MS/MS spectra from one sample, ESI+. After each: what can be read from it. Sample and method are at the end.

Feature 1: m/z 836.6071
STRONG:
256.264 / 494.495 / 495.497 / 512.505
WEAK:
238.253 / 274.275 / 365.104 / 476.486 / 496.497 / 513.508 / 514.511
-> Likely the lipid Hex2Cer 32:0;O2 (C44H85NO13, [M+H]+). (p = 0.73). tR 579 s.
Annotated peaks: 512.505 C32H66NO3+ | 494.495 C32H64NO2+ | 476.486 C32H62NO+ | 274.275 C16H36NO2+ | 256.264 C16H34NO+ | 238.253 C16H32N+

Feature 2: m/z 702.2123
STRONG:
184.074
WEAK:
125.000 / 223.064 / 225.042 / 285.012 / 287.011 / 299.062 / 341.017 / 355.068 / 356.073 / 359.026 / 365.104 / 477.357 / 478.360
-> Likely siloxane background ion. (p = 0.95). tR 601 s.

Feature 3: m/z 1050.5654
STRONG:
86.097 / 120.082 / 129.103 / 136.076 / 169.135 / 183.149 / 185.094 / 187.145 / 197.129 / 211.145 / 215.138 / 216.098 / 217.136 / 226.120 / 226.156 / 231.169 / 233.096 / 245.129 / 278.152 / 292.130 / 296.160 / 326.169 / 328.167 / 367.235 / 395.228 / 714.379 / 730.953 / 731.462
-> By mass alone: 169.135 C9H17N2O+, 136.076 C8H10NO+, 129.103 C6H13N2O+, 120.082 C8H10N+, 86.097 C5H12N+. tR 321 s.

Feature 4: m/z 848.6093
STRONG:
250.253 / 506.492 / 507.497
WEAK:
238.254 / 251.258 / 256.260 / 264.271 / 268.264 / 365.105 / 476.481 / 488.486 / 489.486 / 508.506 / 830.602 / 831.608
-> Ion formula C45H86NO13+; adduct and structure open. tR 587 s.

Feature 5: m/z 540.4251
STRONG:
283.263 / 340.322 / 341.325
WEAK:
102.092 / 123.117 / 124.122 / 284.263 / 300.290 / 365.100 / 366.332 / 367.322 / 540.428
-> Ion C31H58NO6+, likely [M+H]+ of C31H57NO6; structure open. Class: Fatty Acyls. (p = 0.81). tR 473 s.
Possible structures for C31H57NO6 [M+H]+ (probability): CCCCCCCCCCCCCCCC(=O)OCCN1C(C)(C)CC(OC(=O)CCC(=O)O)CC1(C)C (in silico) (23%) | not listed (77%)
Annotated peaks: 540.428 precursor | 367.322 C23H43O3+ (loss of C8H15NO3) | 340.322 C21H42NO2+ | 123.117 C9H15+ | 102.092 C5H12NO+

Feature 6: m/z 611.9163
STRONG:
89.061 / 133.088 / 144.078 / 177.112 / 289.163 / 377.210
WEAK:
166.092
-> By mass alone: 144.078 C5H10N3O2+, 89.061 C4H9O2+. tR 496 s.

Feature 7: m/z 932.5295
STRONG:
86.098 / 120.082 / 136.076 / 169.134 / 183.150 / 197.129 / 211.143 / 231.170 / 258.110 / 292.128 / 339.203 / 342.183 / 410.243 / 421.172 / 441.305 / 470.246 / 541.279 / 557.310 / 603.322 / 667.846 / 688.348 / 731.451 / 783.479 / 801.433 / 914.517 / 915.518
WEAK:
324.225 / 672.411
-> By mass alone: 136.076 C8H10NO+, 120.082 C8H10N+. tR 329 s.

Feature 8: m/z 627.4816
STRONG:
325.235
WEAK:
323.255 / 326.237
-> Best ion formula, uncertain: C34H68NaO8+. This scan alone may not settle the call. tR 462 s.

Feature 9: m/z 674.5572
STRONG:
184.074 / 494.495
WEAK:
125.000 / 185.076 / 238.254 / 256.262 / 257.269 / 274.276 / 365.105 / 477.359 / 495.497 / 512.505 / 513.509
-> Neutral losses: C6H10O5 to 512.505, C6H12O6 to 494.495. tR 602 s.

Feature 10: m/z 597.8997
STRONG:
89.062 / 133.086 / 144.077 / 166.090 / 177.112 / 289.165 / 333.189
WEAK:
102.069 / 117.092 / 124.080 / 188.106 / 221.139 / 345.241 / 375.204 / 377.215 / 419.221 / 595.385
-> By mass alone: 144.077 C5H10N3O2+, 117.092 C6H13O2+. tR 459 s.

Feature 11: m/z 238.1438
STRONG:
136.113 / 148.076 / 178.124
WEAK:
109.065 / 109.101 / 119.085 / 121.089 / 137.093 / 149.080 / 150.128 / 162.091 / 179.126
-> Ion C13H20NO3+, likely [M+H]+ of C13H19NO3; structure open. (p = 0.85). tR 324 s.
Annotated peaks: 178.124 C11H16NO+ (loss of C2H4O2) | 150.128 C10H16N+ (loss of C3H4O3) | 148.076 C9H10NO+ (loss of C4H10O2) | 136.113 C9H14N+ (loss of C4H6O3) | 109.101 C8H13+ (loss of C5H7NO3) | 109.065 C7H9O+ (loss of C6H11NO2)

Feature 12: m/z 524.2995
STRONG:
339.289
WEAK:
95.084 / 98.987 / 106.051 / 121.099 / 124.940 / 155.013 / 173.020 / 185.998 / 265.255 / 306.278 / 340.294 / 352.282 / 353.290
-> Ion formula C24H47NO9P+; adduct and structure open. This scan alone may not settle the call. tR 421 s.

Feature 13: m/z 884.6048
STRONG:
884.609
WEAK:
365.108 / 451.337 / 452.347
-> Likely the lipid Hex2Cer 34:1;O2 (C46H87NO13, [M+Na]+). This scan alone may not settle the call. (p = 0.73). tR 603 s.
Annotated peaks: 884.609 precursor | 452.347 C34H44+• | 365.108 C12H22NaO11+

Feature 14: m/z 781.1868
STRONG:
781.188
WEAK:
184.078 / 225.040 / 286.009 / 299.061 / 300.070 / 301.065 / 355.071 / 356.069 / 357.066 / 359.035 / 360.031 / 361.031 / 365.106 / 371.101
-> Likely siloxane background ion. (p = 0.95). tR 628 s.

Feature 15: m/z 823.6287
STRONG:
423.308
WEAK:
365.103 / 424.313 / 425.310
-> Best ion formula, uncertain: C46H88NaO10+. (p = 0.81). tR 565 s.
Annotated peaks: 423.308 C32H39+

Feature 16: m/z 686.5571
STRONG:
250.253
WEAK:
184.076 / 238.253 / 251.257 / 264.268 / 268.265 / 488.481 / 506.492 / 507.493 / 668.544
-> Ion formula C39H76NO8+; adduct and structure open. This scan alone may not settle the call. tR 609 s.

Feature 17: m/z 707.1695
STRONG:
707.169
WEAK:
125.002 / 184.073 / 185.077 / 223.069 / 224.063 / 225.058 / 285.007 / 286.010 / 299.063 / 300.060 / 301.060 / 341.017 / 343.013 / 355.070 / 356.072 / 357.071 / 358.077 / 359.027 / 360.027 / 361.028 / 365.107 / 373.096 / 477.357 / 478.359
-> Likely siloxane background ion. This scan alone may not settle the call. (p = 0.93). tR 600 s.

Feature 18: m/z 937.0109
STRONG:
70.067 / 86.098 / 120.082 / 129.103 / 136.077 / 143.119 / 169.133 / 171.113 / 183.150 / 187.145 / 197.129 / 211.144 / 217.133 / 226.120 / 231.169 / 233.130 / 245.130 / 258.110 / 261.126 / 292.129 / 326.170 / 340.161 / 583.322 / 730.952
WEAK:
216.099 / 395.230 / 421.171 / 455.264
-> By mass alone: 143.119 C7H15N2O+, 136.077 C8H10NO+, 129.103 C6H13N2O+, 120.082 C8H10N+. tR 318 s.

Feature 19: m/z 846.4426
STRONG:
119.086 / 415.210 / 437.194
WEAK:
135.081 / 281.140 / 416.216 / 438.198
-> By mass alone: 135.081 C9H11O+, 119.086 C9H11+. tR 378 s.

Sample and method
Source given for the study: food metagenome
Instrument: maXis
Method: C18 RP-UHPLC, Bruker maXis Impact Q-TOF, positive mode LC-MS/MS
Material: food and beverage
Extract: ethanol
Study: Global Foodomics dataset 3500
Repository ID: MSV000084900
